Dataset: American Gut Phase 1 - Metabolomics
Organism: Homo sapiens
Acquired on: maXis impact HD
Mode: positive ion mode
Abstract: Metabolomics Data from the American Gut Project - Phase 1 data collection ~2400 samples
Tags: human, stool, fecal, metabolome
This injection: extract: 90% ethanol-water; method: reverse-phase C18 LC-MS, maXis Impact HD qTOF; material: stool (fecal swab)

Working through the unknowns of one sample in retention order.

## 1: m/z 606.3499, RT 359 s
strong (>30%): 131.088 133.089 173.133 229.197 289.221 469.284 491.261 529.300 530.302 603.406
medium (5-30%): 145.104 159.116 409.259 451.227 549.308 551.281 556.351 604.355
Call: Ion formula probably C29H52NO12+. This scan alone may not settle the call.

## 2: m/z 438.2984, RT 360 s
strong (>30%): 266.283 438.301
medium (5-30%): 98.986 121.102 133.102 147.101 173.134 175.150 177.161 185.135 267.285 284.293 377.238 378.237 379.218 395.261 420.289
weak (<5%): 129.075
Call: Ion formula probably C21H45NO6P+.

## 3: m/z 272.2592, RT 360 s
strong (>30%): 230.249 [C14H32NO+ (loss of C2H2O)] 272.259 [precursor]
medium (5-30%): 212.237 [C14H30N+ (loss of C2H4O2)] 231.252 254.249 [C16H32NO+ (loss of H2O)]
weak (<5%): 90.092 [C4H12NO+ (loss of C12H22O)]
Call: Composition C16H34NO2+; not identified further. This scan alone may not settle the call.
Structure candidates for C16H33NO2 [M+H]+, most likely first: N-dodecyl-N-(2-hydroxyethyl)acetamide, CCCCCCCCCCCCN(CCO)C(C)=O, p=0.11 | not listed, p=0.89

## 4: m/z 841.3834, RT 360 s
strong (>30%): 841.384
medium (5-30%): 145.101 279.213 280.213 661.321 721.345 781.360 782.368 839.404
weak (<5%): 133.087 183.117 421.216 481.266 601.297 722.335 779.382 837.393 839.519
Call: Ion formula probably C39H62NaO18+. This ion alone may not settle the call.

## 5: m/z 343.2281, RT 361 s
strong (>30%): 269.192 [C19H25O+ (loss of C3H6O2)] 297.222 [C21H29O+ (loss of CH2O2)] 325.216 [C22H29O2+ (loss of H2O)]
medium (5-30%): 133.101 147.116 157.100 161.096 [C11H13O+ (loss of C11H18O2)] 175.113 [C12H15O+ (loss of C10H16O2)] 213.056 239.180 [C18H23+ (loss of C4H8O3)] 251.184 253.198 270.197 279.211 282.282 298.219 326.217 341.221
Call: C22H31O3+; most likely C22H30O3 as [M+H]+. No structure assigned.
Structure candidates, most likely first: Trimegestone, CC(O)C(=O)C1(C)CCC2C3CCC4=CC(=O)CCC4=C3CCC21C as [M+H]+, p=0.47 | 9alpha-hydroxy-3-oxo-23,24-bisnorchol-4-en-22-oate, CC(C(=O)O)C1CCC2C3CCC4=CC(=O)CCC4(C)C3(O)CCC12C as [M+H-H2O]+, p=0.04 | CC1C(=O)OC2CC3=C(CCC4C3CC=C3CC(O)CCC34C)C21C as [M+H]+, p=0.04 | not listed, p=0.45

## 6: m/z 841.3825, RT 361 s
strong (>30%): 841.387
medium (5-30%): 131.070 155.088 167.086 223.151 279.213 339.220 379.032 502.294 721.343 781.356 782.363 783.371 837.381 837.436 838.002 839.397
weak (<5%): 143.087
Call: Ion formula probably C39H62NaO18+. This ion alone may not settle the call.

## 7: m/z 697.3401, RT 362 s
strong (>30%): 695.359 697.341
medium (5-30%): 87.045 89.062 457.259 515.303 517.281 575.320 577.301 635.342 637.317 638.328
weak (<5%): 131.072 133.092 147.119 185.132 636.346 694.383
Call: Ion formula probably C33H54NaO14+. This scan alone may not settle the call.

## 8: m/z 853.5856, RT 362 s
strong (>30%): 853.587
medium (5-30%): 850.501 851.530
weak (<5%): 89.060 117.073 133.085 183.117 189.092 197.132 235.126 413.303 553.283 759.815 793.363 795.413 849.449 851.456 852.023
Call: Ion formula probably C42H86NaO15+. This ion alone may not settle the call.

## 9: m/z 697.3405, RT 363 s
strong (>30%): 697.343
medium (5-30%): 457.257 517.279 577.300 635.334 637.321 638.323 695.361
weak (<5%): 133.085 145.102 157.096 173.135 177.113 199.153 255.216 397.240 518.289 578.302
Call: Ion formula probably C33H54NaO14+. This scan alone may not settle the call.

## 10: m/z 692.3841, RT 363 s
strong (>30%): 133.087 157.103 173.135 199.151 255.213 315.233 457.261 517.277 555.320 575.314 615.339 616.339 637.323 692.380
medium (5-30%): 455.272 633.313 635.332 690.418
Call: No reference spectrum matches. Formula: undetermined. Losses from the precursor: C3H9N to 633.313. Low-mass fragments fit 133.087 C6H13O3+.

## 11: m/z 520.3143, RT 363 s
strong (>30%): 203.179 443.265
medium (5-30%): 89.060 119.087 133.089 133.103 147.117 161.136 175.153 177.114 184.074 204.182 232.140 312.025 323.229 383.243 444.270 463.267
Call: Composition C25H46NO10+; not identified further. This scan alone may not settle the call.

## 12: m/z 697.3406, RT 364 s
strong (>30%): 697.341 [precursor]
medium (5-30%): 89.060 [C4H9O2+] 517.272 577.300 [C29H46NaO10+ (loss of C4H8O4)] 637.320 [C31H50NaO12+ (loss of C2H4O2)] 695.360
weak (<5%): 121.065 [C8H9O+] 133.088 [C6H13O3+] 177.115 185.135 255.209 397.238 [C23H34NaO4+] 457.259 [C25H38NaO6+] 575.319 578.304 638.319 694.352 695.437
Call: Ion formula probably C33H54NaO14+. This scan alone may not settle the call.

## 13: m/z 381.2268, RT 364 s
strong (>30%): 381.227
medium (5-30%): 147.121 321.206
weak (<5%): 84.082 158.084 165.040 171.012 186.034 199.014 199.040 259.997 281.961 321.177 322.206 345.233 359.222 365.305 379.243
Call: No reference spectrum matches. Formula: undetermined. Losses from the precursor: C2H4O2 to 321.206. Low-mass fragments fit 84.082 C5H10N+.

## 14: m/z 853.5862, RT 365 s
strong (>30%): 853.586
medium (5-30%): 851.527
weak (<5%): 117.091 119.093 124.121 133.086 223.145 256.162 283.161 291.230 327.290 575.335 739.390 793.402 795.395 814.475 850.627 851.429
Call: Ion formula probably C42H86NaO15+. This ion alone may not settle the call.

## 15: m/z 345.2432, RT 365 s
strong (>30%): 281.227 [C21H29+ (loss of CH2O2 + H2O)] 299.238 [C21H31O+ (loss of CH2O2)] 327.233 [C22H31O2+ (loss of H2O)]
medium (5-30%): 147.117 [C11H15+ (loss of C11H18O3)] 149.135 173.134 [C13H17+ (loss of C9H16O3)] 187.147 253.193 282.234 284.297 300.238 328.235 345.242 [precursor]
weak (<5%): 119.086 [C9H11+] 133.102 [C10H13+] 159.116 163.078 254.194
Call: Ion formula probably C22H33O3+. This scan alone may not settle the call.

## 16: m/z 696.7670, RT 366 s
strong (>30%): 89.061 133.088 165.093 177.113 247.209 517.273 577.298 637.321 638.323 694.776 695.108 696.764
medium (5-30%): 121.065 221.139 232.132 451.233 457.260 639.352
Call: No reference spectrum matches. Formula: undetermined. Low-mass fragments fit 165.093 C10H13O2+, 89.061 C4H9O2+.

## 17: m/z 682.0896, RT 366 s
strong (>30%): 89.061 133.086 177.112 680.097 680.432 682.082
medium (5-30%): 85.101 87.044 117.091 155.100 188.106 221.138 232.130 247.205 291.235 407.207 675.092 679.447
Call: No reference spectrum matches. Formula: undetermined. Low-mass fragments fit 89.061 C4H9O2+, 87.044 C4H7O2+, 85.101 C6H13+.

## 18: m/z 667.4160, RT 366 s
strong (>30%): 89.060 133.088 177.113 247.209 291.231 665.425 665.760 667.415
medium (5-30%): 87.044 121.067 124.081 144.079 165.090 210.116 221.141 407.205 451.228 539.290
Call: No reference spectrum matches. Formula: undetermined. Low-mass fragments fit 89.060 C4H9O2+, 87.044 C4H7O2+.

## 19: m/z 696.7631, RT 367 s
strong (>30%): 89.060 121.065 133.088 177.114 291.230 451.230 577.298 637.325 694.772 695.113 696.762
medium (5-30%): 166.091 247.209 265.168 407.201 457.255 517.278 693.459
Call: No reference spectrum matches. Formula: undetermined. Low-mass fragments fit 89.060 C4H9O2+.

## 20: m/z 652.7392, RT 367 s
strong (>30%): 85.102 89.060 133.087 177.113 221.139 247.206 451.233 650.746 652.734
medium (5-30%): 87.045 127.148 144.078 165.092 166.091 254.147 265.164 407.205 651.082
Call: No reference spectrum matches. Formula: undetermined. Low-mass fragments fit 133.087 C6H13O3+, 127.148 C9H19+, 89.060 C4H9O2+, 87.045 C4H7O2+, 85.102 C6H13+.

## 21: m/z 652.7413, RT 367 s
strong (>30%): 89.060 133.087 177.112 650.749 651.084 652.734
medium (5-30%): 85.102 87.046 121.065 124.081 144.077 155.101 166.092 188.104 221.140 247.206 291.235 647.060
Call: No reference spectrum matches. Formula: undetermined. Low-mass fragments fit 144.077 C5H10N3O2+, 133.087 C6H13O3+, 89.060 C4H9O2+, 85.102 C6H13+.

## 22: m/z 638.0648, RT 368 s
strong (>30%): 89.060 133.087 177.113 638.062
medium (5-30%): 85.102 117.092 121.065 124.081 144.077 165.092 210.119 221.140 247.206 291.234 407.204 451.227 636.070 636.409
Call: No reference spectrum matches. Formula: undetermined. Low-mass fragments fit 144.077 C5H10N3O2+, 133.087 C6H13O3+, 117.092 C6H13O2+, 89.060 C4H9O2+, 85.102 C6H13+.

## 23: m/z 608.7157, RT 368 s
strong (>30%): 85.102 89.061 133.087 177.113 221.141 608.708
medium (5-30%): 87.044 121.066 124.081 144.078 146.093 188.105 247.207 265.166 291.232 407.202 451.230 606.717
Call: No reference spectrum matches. Formula: undetermined. Low-mass fragments fit 133.087 C6H13O3+, 121.066 C8H9O+, 89.061 C4H9O2+, 87.044 C4H7O2+, 85.102 C6H13+.

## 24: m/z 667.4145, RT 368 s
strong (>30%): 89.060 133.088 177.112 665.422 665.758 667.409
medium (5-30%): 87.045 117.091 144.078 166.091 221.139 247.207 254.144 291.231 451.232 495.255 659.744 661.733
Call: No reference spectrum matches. Formula: undetermined. Low-mass fragments fit 89.060 C4H9O2+, 87.045 C4H7O2+.

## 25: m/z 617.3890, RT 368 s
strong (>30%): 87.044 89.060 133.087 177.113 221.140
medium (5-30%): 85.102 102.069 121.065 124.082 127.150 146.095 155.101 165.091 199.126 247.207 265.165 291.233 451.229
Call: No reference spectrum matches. Formula: undetermined. Low-mass fragments fit 133.087 C6H13O3+, 121.065 C8H9O+, 89.060 C4H9O2+, 87.044 C4H7O2+, 85.102 C6H13+.
